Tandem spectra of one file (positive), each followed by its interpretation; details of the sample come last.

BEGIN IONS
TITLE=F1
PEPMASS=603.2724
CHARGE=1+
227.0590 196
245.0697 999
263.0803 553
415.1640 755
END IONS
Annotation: Tentative formulas, best first: C31H43N2O8S+ 0.11. RT 3.1 min.

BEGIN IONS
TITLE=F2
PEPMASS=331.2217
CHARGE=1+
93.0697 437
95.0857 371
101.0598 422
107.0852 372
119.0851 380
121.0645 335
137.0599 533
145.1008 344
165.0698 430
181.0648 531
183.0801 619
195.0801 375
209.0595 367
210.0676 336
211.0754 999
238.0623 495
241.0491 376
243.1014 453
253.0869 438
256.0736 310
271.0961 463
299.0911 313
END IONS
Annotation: Small ions: 145.1008 C11H13+, 121.0645 C8H9O+, 119.0851 C9H11+, 107.0852 C8H11+, 101.0598 C5H9O2+, 95.0857 C7H11+, 93.0697 C7H9+. RT 4.2 min.

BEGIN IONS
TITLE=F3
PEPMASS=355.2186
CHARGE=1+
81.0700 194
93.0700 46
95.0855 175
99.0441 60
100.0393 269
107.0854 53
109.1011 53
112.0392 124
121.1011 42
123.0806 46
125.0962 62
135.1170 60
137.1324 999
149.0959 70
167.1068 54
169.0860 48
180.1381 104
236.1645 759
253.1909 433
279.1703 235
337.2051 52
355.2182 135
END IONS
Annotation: Small ions: 149.0959 C10H13O+, 137.1324 C10H17+, 135.1170 C10H15+, 112.0392 C5H6NO2+, 109.1011 C8H13+, 107.0854 C8H11+, 100.0393 C4H6NO2+, 99.0441 C5H7O2+, 95.0855 C7H11+, 81.0700 C6H9+. RT 3.8 min.

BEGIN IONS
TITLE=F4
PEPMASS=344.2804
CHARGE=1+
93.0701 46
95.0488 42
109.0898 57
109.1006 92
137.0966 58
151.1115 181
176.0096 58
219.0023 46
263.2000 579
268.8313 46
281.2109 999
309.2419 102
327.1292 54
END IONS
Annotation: Ion C19H38NO4+, likely [M+NH4]+ of C19H34O4; structure open. RT 6.4 min.
Annotated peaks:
- 309.2419 C19H33O3+ (H2O + NH3 lost)
- 281.2109 C17H29O3+ (C2H9NO lost)
- 263.2000 C17H27O2+ (C2H11NO2 lost)
- 151.1115 C10H15O+
- 137.0966 C9H13O+
- 109.1006 C8H13+
- 95.0488 C6H7O+
- 93.0701 C7H9+

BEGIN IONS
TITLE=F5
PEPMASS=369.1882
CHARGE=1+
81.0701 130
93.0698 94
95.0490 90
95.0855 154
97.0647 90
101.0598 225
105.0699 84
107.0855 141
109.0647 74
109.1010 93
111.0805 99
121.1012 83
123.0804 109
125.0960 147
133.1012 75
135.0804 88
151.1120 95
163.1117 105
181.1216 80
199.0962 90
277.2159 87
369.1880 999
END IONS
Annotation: Best ion formula, uncertain: C17H30NaO7+. This ion alone may not settle the call. RT 4.0 min.
Annotated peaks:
- 369.1880 precursor
- 199.0962 C10H15O4+
- 181.1216 C11H17O2+
- 163.1117 C11H15O+
- 151.1120 C10H15O+
- 133.1012 C10H13+
- 123.0804 C8H11O+
- 111.0805 C7H11O+
- 109.1010 C8H13+
- 109.0647 C7H9O+
- 107.0855 C8H11+
- 105.0699 C8H9+
- 101.0598 C5H9O2+
- 97.0647 C6H9O+
- 95.0855 C7H11+
- 95.0490 C6H7O+
- 93.0698 C7H9+
- 81.0701 C6H9+

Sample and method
Source given for the study: Homo sapiens
Instrument: Q Exactive
Extract: ethanol
Material: surface swab
Setting: house
Data set: Homechem LCMS data
Keywords: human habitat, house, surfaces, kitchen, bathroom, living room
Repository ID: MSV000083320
